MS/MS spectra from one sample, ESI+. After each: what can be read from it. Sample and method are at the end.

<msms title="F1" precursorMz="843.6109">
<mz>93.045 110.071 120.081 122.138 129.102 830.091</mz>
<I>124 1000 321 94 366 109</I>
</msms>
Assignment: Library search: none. No confident formula. Low-mass fragments fit 129.102 C6H13N2O+, 120.081 C8H10N+, 110.071 C5H8N3+, 93.045 C5H5N2+. Commonly read as 120.081 (phenylalanine immonium), 110.071 (histidine immonium), though other structures fit. The spectrum may be mixed. It comes off at 13.8 min. Energy setting: 50.

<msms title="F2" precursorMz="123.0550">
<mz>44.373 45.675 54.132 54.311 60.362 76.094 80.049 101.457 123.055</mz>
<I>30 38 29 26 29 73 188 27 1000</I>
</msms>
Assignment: Ion formula C6H7N2O+; adduct and structure open. A better scan would help confirm this. It comes off at 13.8 min. Energy setting: 50.

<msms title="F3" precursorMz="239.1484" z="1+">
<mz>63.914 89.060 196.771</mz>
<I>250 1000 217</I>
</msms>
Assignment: [M+H]+ of C10H22O6; best candidate, uncertain: pentaethylene glycol, OCCOCCOCCOCCOCCO. It comes off at 13.8 min. Energy setting: 50.
Peak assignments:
m/z 89.060 C4H9O2+
Chance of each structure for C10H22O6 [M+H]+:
pentaethylene glycol, OCCOCCOCCOCCOCCO: 0.52
something else: 0.48

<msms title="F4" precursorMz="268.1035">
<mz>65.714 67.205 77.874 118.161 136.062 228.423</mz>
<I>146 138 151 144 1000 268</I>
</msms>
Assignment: Ion formula C10H14N5O4+; adduct and structure open. It comes off at 13.8 min. Energy setting: 50.
Peak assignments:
m/z 136.062 C5H6N5+
Chance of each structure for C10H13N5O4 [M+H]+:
2-(hydroxymethyl)-5-(2-imino-1H-purin-9-yl)oxolane-3,4-diol, N=c1nc2c(c[nH]1)ncn2C1OC(CO)C(O)C1O: 0.15
Adenosine, Nc1ncnc2c1ncn2C1OC(CO)C(O)C1O: 0.05
2-(6-aminopurin-9-yl)oxane-3,4,5-triol, Nc1ncnc2c1ncn2C1OCC(O)C(O)C1O: 0.05
something else: 0.75

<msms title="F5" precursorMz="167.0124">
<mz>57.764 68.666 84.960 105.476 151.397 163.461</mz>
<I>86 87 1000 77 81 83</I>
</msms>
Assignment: Reads as inorganic or metal-containing ion. A better scan would help confirm this. It comes off at 13.8 min. Energy setting: 50.

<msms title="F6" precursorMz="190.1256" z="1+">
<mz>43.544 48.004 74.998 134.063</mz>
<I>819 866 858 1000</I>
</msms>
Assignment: Ion C9H20NOS+, likely [M+H]+ of C9H19NOS; structure open. It comes off at 13.9 min. Energy setting: 50.

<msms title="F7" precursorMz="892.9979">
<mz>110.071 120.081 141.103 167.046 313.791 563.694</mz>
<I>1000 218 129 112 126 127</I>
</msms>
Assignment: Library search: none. No confident formula. Low-mass fragments fit 120.081 C8H10N+, 110.071 C5H8N3+. Commonly read as 120.081 (phenylalanine immonium), 110.071 (histidine immonium), though other structures fit. The spectrum may be mixed. It comes off at 13.8 min. Energy setting: 50.

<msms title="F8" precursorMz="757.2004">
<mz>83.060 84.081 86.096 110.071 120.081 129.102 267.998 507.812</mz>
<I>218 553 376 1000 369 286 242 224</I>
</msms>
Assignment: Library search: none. No confident formula. Low-mass fragments fit 129.102 C6H13N2O+, 120.081 C8H10N+, 110.071 C5H8N3+, 86.096 C5H12N+, 84.081 C5H10N+, 83.060 C4H7N2+. Commonly read as 120.081 (phenylalanine immonium), 110.071 (histidine immonium), 86.096 (leucine or isoleucine immonium), though other structures fit. The spectrum may be mixed. It comes off at 13.8 min. Energy setting: 50.

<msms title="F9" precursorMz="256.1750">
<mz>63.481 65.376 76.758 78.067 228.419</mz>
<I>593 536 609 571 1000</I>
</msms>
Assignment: Best ion formula, uncertain: C10H26NO6+. This ion alone may not settle the call. Much of the strong signal is not assigned to this ion. It comes off at 13.8 min. Energy setting: 50.

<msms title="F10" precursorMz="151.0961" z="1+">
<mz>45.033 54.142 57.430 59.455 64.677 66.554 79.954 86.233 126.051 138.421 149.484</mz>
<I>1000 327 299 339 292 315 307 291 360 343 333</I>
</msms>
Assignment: Ion formula C6H15O4+; adduct and structure open. Much of the strong signal is not assigned to this ion. It comes off at 13.8 min. Energy setting: 50.

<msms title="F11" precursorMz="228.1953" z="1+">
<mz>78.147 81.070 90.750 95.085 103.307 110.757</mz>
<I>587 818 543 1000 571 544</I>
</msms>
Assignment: Ion formula C13H26NO2+; adduct and structure open. It comes off at 13.8 min. Energy setting: 50.

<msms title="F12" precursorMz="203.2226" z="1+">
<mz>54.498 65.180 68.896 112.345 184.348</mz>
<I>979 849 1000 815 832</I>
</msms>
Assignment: Ion formula C10H27N4+; adduct and structure open. A better scan would help confirm this. Much of the strong signal is not assigned to this ion. It comes off at 13.8 min. Energy setting: 50.

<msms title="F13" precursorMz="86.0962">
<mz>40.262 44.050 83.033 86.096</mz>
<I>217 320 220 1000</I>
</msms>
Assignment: Ion formula C5H12N+; adduct and structure open. A better scan would help confirm this. It comes off at 13.9 min. Energy setting: 50.

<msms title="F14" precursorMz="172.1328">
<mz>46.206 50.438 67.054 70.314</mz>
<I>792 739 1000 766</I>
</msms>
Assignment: Ion formula C9H18NO2+; adduct and structure open. A better scan would help confirm this. Much of the strong signal is not assigned to this ion. It comes off at 13.8 min. Energy setting: 50.

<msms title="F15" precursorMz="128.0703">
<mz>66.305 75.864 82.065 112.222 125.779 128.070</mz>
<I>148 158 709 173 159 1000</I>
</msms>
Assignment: Ion C6H10NO2+, likely [M+H]+ of C6H9NO2; structure open. A better scan would help confirm this. It comes off at 13.8 min. Energy setting: 50.
Peak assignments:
m/z 128.070 C6H10NO2+ (precursor)
m/z 82.065 C5H8N+
Chance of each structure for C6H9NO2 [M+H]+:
2,3,4,5-tetrahydropyridine-2-carboxylic acid, O=C(O)C1CCCC=N1: 0.09
4-Methylene-proline, C=C1CNC(C(=O)O)C1: 0.05
something else: 0.86

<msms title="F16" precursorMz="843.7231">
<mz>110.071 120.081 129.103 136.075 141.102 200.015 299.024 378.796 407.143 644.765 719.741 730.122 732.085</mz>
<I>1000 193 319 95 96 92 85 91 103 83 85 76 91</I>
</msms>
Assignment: Best ion formula, uncertain: C53H96NO6+. The selected precursor is its M+1 isotope peak. The spectrum may be mixed. It comes off at 13.8 min. Energy setting: 50.

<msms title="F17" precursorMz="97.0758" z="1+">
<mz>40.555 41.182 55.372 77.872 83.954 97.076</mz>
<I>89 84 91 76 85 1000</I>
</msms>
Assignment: Ion formula C5H9N2+; adduct and structure open. A better scan would help confirm this. It comes off at 13.8 min. Energy setting: 50.

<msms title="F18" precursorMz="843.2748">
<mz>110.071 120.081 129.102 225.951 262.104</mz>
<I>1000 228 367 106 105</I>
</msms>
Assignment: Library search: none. No confident formula. Low-mass fragments fit 129.102 C6H13N2O+, 120.081 C8H10N+, 110.071 C5H8N3+. Commonly read as 120.081 (phenylalanine immonium), 110.071 (histidine immonium), though other structures fit. It comes off at 13.8 min. Energy setting: 50.

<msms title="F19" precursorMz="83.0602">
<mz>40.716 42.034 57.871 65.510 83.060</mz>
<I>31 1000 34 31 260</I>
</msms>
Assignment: Ion formula C4H7N2+; adduct and structure open. A better scan would help confirm this. It comes off at 13.8 min. Energy setting: 50.
Peak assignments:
m/z 83.060 C4H7N2+ (precursor)
m/z 42.034 C2H4N+

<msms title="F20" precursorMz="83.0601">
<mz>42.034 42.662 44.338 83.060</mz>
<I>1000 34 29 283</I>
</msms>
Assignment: Ion formula C4H7N2+; adduct and structure open. A better scan would help confirm this. It comes off at 13.9 min. Energy setting: 50.
Peak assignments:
m/z 83.060 C4H7N2+ (precursor)
m/z 42.034 C2H4N+

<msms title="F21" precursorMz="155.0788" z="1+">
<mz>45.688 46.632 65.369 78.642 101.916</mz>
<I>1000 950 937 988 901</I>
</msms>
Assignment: Ion formula C5H12N2NaO2+; adduct and structure open. This ion alone may not settle the call. Much of the strong signal is not assigned to this ion. It comes off at 13.8 min. Energy setting: 50.

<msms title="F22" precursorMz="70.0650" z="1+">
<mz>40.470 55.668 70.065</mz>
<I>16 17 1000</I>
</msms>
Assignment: Ion formula C4H8N+; adduct and structure open. Possibly formed in the source. It comes off at 13.8 min. Energy setting: 50.

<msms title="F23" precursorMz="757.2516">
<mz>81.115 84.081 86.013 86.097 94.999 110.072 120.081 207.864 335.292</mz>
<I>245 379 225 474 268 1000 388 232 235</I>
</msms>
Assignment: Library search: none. No confident formula. Low-mass fragments fit 120.081 C8H10N+, 110.072 C5H8N3+, 86.097 C5H12N+, 84.081 C5H10N+. Commonly read as 120.081 (phenylalanine immonium), 110.072 (histidine immonium), 86.097 (leucine or isoleucine immonium), though other structures fit. The spectrum may be mixed. It comes off at 13.8 min. Energy setting: 50.

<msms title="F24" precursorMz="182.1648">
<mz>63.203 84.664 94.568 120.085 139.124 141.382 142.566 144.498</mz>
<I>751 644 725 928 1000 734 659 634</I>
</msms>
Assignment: Best ion formula, uncertain: C10H20N3+. A better scan would help confirm this. Much of the strong signal is not assigned to this ion. It comes off at 13.9 min. Energy setting: 50.

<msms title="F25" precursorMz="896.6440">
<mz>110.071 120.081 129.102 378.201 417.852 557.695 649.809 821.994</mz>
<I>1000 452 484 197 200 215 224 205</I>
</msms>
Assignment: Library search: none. No confident formula. Low-mass fragments fit 129.102 C6H13N2O+, 120.081 C8H10N+, 110.071 C5H8N3+. Commonly read as 120.081 (phenylalanine immonium), 110.071 (histidine immonium), though other structures fit. It comes off at 13.8 min. Energy setting: 50.

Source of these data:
Source: Homo sapiens (uninfected)
Mass spectrometer: Thermo Orbitrap Exploris 240
Sample metadata: dose: 41 µM; time: 12 h; material: red blood cells; health: uninfected; chromatography: HILIC; Atlantis Premier BEH Z-HILIC (100 x 2.1mm, 1.7um)
Study: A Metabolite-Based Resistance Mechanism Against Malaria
